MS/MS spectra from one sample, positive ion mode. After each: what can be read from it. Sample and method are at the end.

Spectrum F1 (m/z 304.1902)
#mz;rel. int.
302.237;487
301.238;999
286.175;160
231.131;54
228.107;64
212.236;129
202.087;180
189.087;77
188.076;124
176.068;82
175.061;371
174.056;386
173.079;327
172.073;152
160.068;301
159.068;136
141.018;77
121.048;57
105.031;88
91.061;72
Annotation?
Tentative composition C18H26NO3+. A better scan would help confirm this. Much of the strong signal is not assigned to this ion. It comes off at 5.2 min.

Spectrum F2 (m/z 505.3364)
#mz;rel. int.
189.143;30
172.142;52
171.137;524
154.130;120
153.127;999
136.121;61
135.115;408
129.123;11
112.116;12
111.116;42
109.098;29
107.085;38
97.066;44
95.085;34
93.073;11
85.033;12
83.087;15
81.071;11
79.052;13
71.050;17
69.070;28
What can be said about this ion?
Likely Rha-C10-C10, CCCCCCCC(CC(=O)O)OC(=O)CC(CCCCCCC)OC1OC(C)C(O)C(O)C1O or a close isomer (C26H48O9, [M+H]+). It comes off at 5.3 min.
Chance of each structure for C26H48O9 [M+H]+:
- Rha-C10-C10, CCCCCCCC(CC(=O)O)OC(=O)CC(CCCCCCC)OC1OC(C)C(O)C(O)C1O (0.79)
- not listed (0.21)
Annotated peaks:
- 171.137 C10H19O2+
- 153.127 C10H17O+
- 135.115 C10H15+
- 111.116 C8H15+
- 97.066 C6H9O+

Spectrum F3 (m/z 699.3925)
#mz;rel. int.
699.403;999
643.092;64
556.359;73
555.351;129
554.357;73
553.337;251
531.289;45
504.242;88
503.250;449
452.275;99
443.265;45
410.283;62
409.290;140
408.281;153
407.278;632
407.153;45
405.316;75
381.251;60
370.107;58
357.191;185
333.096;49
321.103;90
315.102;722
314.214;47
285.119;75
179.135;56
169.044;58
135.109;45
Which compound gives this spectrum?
C34H60NaO13+; most likely C34H60O13 as [M+Na]+. No structure assigned. Likely class: Fatty Acyls. It comes off at 5.2 min.
Chance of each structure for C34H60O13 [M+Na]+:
- CCCCCCCC=CC(CC(=O)O)OC(=O)CC(CCCCCCC)OC1OC(C)C(O)C(O)C1OC1OC(C)C(O)C(O)C1O (in silico) (0.12)
- not listed (0.88)
Annotated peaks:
- 405.316 C22H45O6+
- 321.103 C9H21O12+
- 285.119 C10H21O9+

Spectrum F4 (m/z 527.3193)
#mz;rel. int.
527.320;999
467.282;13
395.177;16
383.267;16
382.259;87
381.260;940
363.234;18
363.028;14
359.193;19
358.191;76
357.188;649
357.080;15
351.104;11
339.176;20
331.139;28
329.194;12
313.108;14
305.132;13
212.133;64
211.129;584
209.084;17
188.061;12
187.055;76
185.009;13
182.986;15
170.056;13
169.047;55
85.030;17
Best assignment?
Likely Rha-C10-C10, CCCCCCCC(CC(=O)O)OC(=O)CC(CCCCCCC)OC1OC(C)C(O)C(O)C1O or a close isomer (C26H48O9, [M+Na]+). It comes off at 5.3 min.
Chance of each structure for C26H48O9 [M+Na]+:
- Rha-C10-C10, CCCCCCCC(CC(=O)O)OC(=O)CC(CCCCCCC)OC1OC(C)C(O)C(O)C1O (0.81)
- not listed (0.19)
Annotated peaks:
- 527.320 C26H48NaO9+ precursor
- 381.260 C20H38NaO5+
- 211.129 C10H20NaO3+
- 169.047 C6H10NaO4+

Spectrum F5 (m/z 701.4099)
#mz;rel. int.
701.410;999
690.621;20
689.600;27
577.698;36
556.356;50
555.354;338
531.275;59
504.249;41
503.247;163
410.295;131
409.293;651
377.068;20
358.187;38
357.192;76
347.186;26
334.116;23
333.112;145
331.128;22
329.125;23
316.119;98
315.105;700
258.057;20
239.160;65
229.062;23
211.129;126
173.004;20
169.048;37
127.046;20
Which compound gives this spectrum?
[M+Na]+ of C34H62O13; a weak lead is CCCCCCCCCC(CC(=O)O)OC(=O)CC(CCCCCCC)OC1OC(C)C(O)C(O)C1OC1OC(C)C(O)C(O)C1O or something close to it. Likely class: Fatty Acyls. It comes off at 5.4 min.
Chance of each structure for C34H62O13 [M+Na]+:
- CCCCCCCCCC(CC(=O)O)OC(=O)CC(CCCCCCC)OC1OC(C)C(O)C(O)C1OC1OC(C)C(O)C(O)C1O (0.38)
- not listed (0.62)
Annotated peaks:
- 701.410 C34H62NaO13+ precursor
- 357.192 C18H29O7+
- 239.160 C12H24NaO3+
- 211.129 C10H20NaO3+

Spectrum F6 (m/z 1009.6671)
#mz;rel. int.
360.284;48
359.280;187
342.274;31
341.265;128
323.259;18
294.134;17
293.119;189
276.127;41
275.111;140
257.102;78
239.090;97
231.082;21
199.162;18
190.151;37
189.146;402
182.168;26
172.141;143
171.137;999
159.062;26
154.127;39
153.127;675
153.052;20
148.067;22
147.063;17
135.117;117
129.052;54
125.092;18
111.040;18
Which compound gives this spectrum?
Tentative composition C52H97O18+. It comes off at 5.3 min.
Chance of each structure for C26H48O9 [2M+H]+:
- Rha-C10-C10, CCCCCCCC(CC(=O)O)OC(=O)CC(CCCCCCC)OC1OC(C)C(O)C(O)C1O (0.30)
- not listed (0.70)
Annotated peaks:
- 359.280 C20H39O5+
- 341.265 C20H37O4+
- 275.111 C12H19O7+
- 257.102 C12H17O6+
- 239.090 C12H15O5+
- 189.146 C10H21O3+
- 171.137 C10H19O2+
- 153.127 C10H17O+
- 135.117 C10H15+
- 129.052 C6H9O3+

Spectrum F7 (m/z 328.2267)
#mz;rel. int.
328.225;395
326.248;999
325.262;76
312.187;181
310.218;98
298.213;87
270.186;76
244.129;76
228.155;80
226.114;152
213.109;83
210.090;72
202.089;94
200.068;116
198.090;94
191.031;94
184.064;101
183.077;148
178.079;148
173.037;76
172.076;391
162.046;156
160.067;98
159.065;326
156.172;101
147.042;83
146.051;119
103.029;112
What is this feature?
Tentative composition C21H30NO2+. A better scan would help confirm this. Much of the strong signal is not assigned to this ion. It comes off at 5.1 min.

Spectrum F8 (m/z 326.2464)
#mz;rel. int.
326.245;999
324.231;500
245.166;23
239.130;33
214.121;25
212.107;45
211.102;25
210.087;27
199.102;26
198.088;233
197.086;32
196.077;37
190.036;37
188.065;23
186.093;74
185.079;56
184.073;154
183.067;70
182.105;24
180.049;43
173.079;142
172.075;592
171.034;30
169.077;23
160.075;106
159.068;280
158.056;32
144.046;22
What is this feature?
C22H32NO+; most likely C22H31NO as [M+H]+. No structure assigned. It comes off at 5.2 min.

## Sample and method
Source: Pseudomonas aeruginosa
Acquired on: microTOF LC
Genotype: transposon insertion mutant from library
Strain: PA14
Extract: ethyl acetate/methanol
Project: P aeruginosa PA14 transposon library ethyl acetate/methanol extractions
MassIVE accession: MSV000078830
